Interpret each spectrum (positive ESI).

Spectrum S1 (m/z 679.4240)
105.031:0.213 C5H3N3+•
134.061:0.132 C8H8NO+
137.133:0.238 C10H17+
154.160:0.380 C10H20N+
258.185:0.341 C17H24NO+
405.219:0.344 C28H27N3+•
422.243:0.321 C25H32N3O3+
557.386:0.141
558.373:0.161 C40H48NO+ (C2H7N3O3 lost)
679.424:1.000 precursor
Result: Ion C42H55N4O4+, likely [M+H]+ of C42H54N4O4; structure open. (p = 0.76). RT = 386 s

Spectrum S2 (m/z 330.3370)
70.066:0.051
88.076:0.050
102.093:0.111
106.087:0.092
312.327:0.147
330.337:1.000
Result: The ion is C20H44NO2+. A better scan would help confirm this. RT = 387 s

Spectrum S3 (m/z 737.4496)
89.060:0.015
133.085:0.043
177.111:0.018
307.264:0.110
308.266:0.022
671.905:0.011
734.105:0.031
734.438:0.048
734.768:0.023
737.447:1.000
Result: Fragments with one fitting formula: 89.060 C4H9O2+. RT = 391 s

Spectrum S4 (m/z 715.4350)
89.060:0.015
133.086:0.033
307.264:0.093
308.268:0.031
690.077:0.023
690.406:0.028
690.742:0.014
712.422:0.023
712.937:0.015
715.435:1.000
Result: Fragments with one fitting formula: 133.086 C6H13O3+, 89.060 C4H9O2+. RT = 391 s

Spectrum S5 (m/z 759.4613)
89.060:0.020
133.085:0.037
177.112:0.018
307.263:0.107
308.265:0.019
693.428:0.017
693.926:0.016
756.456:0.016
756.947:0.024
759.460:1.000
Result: Fragments with one fitting formula: 133.085 C6H13O3+, 89.060 C4H9O2+. RT = 391 s

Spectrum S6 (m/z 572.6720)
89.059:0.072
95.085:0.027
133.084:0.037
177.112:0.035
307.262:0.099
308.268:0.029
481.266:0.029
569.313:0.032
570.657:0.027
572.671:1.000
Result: Fragments with one fitting formula: 95.085 C7H11+, 89.059 C4H9O2+. RT = 392 s

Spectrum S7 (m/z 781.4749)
89.060:0.016 C4H9O2+
133.085:0.032 C6H13O3+
177.112:0.019 C8H17O4+
307.263:0.104 C20H35O2+
308.267:0.032
715.426:0.021 C37H63O13+ (C5H6 lost)
715.939:0.017
778.466:0.047
778.798:0.015
781.473:1.000 precursor
Result: Ion formula probably C42H69O13+. A better scan would help confirm this. (p = 0.73). RT = 393 s.
Candidates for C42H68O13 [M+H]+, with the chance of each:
Saikosaponin A, CC1OC(OC2CCC3(C)C(CCC4(C)C3C=CC35OCC6(CCC(C)(C)CC63)C(O)CC45C)C2(C)CO)C(O)C(OC2OC(CO)C(O)C(O)C2O)C1O, p=0.30
none of these, p=0.70

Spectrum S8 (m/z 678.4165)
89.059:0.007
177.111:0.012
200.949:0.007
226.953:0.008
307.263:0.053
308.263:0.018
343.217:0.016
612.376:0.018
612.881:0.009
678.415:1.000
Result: Fragments with one fitting formula: 89.059 C4H9O2+. RT = 402 s

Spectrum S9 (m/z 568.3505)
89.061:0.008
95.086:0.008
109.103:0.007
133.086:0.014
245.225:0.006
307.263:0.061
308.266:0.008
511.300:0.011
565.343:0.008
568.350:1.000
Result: Fragments with one fitting formula: 133.086 C6H13O3+, 95.086 C7H11+. RT = 404 s

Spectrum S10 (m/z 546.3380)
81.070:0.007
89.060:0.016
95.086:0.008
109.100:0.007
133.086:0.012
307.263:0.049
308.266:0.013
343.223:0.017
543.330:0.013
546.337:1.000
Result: Fragments with one fitting formula: 133.086 C6H13O3+, 95.086 C7H11+, 81.070 C6H9+. RT = 404 s

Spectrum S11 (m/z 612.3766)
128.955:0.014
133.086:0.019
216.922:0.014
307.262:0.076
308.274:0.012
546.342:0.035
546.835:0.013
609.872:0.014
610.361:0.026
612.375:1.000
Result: Fragments with one fitting formula: 133.086 C6H13O3+. RT = 405 s

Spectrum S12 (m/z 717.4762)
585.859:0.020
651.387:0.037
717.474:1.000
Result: Ion formula probably C44H66N2O4P+. A better scan would help confirm this. RT = 411 s

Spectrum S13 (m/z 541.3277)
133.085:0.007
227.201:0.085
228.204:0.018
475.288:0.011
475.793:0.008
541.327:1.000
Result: Formula candidates: C31H45N2O6+ 0.10. Fragments with one fitting formula: 133.085 C6H13O3+. RT = 412 s

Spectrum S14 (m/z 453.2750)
87.044:0.006
89.060:0.022
133.086:0.012
227.201:0.349 C14H27O2+
228.204:0.071
229.206:0.006
277.094:0.006
450.267:0.016
450.766:0.013
453.274:1.000 precursor
Result: [M+H]+ of C27H36N2O4; best candidate, uncertain: Repaglinide, CCOc1cc(CC(=O)NC(CC(C)C)c2ccccc2N2CCCCC2)ccc1C(=O)O. A better scan would help confirm this. (p = 0.56). RT = 413 s.
Candidates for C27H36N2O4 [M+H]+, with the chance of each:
Repaglinide, CCOc1cc(CC(=O)NC(CC(C)C)c2ccccc2N2CCCCC2)ccc1C(=O)O, p=0.56
none of these, p=0.44

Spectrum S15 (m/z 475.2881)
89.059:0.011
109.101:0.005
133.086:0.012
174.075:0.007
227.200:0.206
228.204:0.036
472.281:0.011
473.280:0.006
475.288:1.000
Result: Formula candidates: C28H43O4S+ 0.19. Fragments with one fitting formula: 133.086 C6H13O3+, 89.059 C4H9O2+. RT = 414 s

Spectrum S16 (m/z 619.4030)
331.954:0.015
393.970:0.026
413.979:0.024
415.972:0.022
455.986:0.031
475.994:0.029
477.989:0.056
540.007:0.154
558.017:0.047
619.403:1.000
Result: Ion formula probably C30H60NaO11+. RT = 419 s

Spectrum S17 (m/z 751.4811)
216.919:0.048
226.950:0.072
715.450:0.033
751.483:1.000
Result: Ion formula probably C36H72NaO14+. A better scan would help confirm this. RT = 421 s

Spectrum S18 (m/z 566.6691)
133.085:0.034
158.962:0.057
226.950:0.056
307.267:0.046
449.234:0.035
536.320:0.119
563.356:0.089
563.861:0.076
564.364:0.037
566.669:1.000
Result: Likely inorganic or metal-containing ion. A better scan would help confirm this. (p = 0.78). RT = 449 s

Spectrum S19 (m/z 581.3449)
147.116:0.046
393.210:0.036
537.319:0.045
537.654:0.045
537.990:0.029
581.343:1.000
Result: Ion formula probably C33H50NaO7+. RT = 449 s

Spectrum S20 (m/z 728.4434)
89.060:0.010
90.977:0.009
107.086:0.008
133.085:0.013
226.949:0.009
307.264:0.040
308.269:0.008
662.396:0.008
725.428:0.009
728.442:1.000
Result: Fragments with one fitting formula: 133.085 C6H13O3+, 107.086 C8H11+, 89.060 C4H9O2+. RT = 451 s

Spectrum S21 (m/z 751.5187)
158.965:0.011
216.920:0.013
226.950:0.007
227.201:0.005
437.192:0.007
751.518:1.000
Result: Ion formula probably C37H76NaO13+. This ion alone may not settle the call. RT = 459 s

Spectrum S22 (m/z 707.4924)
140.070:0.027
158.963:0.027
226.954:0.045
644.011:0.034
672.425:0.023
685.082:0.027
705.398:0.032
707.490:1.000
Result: Ion formula probably C35H72NaO12+. This ion alone may not settle the call. RT = 462 s

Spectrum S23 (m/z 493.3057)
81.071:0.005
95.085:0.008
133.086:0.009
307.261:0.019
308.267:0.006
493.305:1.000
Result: Ion formula probably C30H41N2O4+. A better scan would help confirm this. RT = 472 s

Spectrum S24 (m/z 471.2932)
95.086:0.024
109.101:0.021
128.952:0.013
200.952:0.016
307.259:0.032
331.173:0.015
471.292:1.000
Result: Ion formula probably C25H43O8+. A better scan would help confirm this. RT = 473 s

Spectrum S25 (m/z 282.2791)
83.085:1.000 C6H11+ (C12H25NO lost)
93.070:0.527 C7H9+ (C11H27NO lost)
95.086:0.529 C7H11+ (C11H25NO lost)
97.065:0.601 C6H9O+ (C12H27N lost)
97.102:0.746
114.092:0.564 C6H12NO+ (C12H24 lost)
121.100:0.709
135.117:0.636 C10H15+ (C8H21NO lost)
149.132:0.723 C11H17+ (C7H19NO lost)
282.278:0.582 precursor
Result: Ion C18H36NO+, likely [M+H]+ of C18H35NO; structure open. Likely class: Fatty Acyls. (p = 0.87). RT = 475 s

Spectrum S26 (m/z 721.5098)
89.059:0.051 C4H9O2+
133.088:0.089
174.952:0.084
200.951:0.096 C2HO11+
307.263:1.000 C20H35O2+
308.268:0.228
310.925:0.051
378.911:0.046
655.440:0.216 C36H63O10+ (C2H10O2 lost)
719.506:0.055
Result: Tentatively CCCCCC=CCC=CCCCCCCCC(=O)OCCOCCOCCOCCOCCOCCOCCOCCOCCOCCO or a related isomer (C38H72O12, [M+H]+). (p = 0.56). RT = 479 s.
Candidates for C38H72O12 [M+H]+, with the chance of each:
CCCCCC=CCC=CCCCCCCCC(=O)OCCOCCOCCOCCOCCOCCOCCOCCOCCOCCO, p=0.56
none of these, p=0.44

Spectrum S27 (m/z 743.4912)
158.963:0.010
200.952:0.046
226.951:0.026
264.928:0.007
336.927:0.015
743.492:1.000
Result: The ion is C38H72NaO12+. This ion alone may not settle the call. RT = 480 s

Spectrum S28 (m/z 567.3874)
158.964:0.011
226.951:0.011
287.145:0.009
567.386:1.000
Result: Ion C30H56NaO8+, likely [M+Na]+ of C30H56O8; structure open. RT = 483 s

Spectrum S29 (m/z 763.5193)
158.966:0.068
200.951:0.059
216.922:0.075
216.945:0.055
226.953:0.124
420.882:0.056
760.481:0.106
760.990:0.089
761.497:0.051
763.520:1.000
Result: Ion formula probably C38H76NaO13+. A better scan would help confirm this. RT = 494 s

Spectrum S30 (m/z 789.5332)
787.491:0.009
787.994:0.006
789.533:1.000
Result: Ion formula probably C40H78NaO13+. This ion alone may not settle the call. RT = 499 s

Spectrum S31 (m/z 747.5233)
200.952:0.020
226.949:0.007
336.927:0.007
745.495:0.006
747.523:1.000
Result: Ion formula probably C38H76NaO12+. A better scan would help confirm this. RT = 528 s

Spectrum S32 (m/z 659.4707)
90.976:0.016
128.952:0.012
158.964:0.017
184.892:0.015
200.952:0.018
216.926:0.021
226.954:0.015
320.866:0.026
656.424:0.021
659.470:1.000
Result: Ion formula probably C34H68NaO10+. This ion alone may not settle the call. RT = 531 s

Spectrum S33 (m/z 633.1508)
90.976:0.040
158.962:0.039
200.953:0.033 C5H7Cl2O2S+
226.954:0.121
294.867:0.080
310.930:0.025
631.470:0.029
633.150:1.000 precursor
Result: Ion formula probably C33H31Cl2N4O3S+. A better scan would help confirm this. (p = 0.64). RT = 533 s.
Candidates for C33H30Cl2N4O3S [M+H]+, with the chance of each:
Cc1cc(C)c(C2C(C#N)=C(N)N(c3ccc(Cl)c([N+](=O)[O-])c3)C3=C2C(=O)CC(C)(C)C3)cc1CSc1ccc(Cl)cc1, p=0.07
Cc1cc(CSc2ccc(Cl)cc2)c(C)c(C2C(C#N)=C(N)N(c3cc([N+](=O)[O-])ccc3Cl)C3=C2C(=O)CC(C)(C)C3)c1, p=0.04
Cc1cc(C)c(C2C(C#N)=C(N)N(c3cc([N+](=O)[O-])ccc3Cl)C3=C2C(=O)CC(C)(C)C3)cc1CSc1ccc(Cl)cc1, p=0.03
Cc1cc(C)c(C2C(C#N)=C(N)N(c3ccc(Cl)cc3[N+](=O)[O-])C3=C2C(=O)CC(C)(C)C3)cc1CSc1ccc(Cl)cc1, p=0.03
none of these, p=0.83

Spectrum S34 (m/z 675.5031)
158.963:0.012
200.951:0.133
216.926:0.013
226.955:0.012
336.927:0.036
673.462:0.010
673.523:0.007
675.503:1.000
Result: Likely inorganic or metal-containing ion. (p = 0.80). RT = 540 s

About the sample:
Source given for the study: Marine Sediment
Instrument: impact
Sample metadata: extract: 50% methanol; material: marine reef sediment; method: C18 RP-UHPLC, positive mode, Bruker maXis Impact
Dataset: SEED Sediment Samples Dec 2018
